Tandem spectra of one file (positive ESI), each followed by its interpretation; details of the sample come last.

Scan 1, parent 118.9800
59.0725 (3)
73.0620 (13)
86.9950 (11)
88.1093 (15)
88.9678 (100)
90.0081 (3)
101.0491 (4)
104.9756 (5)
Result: Likely inorganic or metal-containing ion. A better scan would help confirm this. tR 503 s.

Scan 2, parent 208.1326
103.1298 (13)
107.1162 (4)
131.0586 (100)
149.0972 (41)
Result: Tentative composition C12H18NO2+. A better scan would help confirm this. Some main peaks are unassigned, so the spectrum may be mixed. tR 503 s.

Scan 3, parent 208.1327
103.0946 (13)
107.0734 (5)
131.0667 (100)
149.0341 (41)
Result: Tentative composition C12H18NO2+. A better scan would help confirm this. Some main peaks are unassigned, so the spectrum may be mixed. tR 504 s.

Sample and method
Organism: Homo sapiens
Mass spectrometer: LTQ Orbitrap Velos (Thermo Scientific)
Material: maternal plasma
Project: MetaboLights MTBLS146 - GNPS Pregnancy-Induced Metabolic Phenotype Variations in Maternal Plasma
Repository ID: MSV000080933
